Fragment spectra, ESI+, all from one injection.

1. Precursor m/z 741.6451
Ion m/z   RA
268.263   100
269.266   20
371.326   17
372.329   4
Ion formula probably C42H85N4O6+. (p = 0.81). Retention 6.0 min.
Candidates for C21H42N2O3 [2M+H]+, with the chance of each: Myristamidopropyl betaine, CCCCCCCCCCCCCC(=O)NCCC[N+](C)(C)CC(=O)[O-] 30%; not listed 70%

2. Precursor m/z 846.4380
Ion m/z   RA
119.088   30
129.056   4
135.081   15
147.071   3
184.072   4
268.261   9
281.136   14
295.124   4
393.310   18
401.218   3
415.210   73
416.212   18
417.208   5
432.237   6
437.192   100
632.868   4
Ion formula probably C48H64NO12+. Another ion of the same compound would help confirm this. Retention 6.1 min.

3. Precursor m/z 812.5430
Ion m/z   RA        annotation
96.086    10
165.168   8
184.074   100
184.182   9
185.076   9
204.088   9         C8H14NO5+
208.001   45        C5H7NO6P+
223.166   7
264.269   9         C18H34N+
274.091   9
292.098   8         C18H14NO3+
475.000   10
526.259   9         C26H41NO8P+
605.551   13        C39H73O4+
627.531   26
628.541   13
741.489   8         C44H70O7P+ (loss of H9NO3)
809.540   8
Likely the lipid PS 38:4 (C44H78NO10P, [M+H]+). (p = 0.74). Retention 6.2 min.

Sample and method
Source: Homo sapiens
Mass spectrometer: maXis
Preparation in this study: Sputum extracted with ethyl acetate then methanol, diluted in methanol with ampicillin internal standard; Bruker maXis Impact II LC-MS/MS, Kinetex C18 UPLC column, 14 min water-acetonitrile gradient.
This injection: material: sputum; method: Bruker maXis Impact II, C18 reversed-phase LC-MS/MS; clinical group: cystic fibrosis; extract: ethyl acetate and methanol
Dataset: Longitudinal CF Sputum Samples
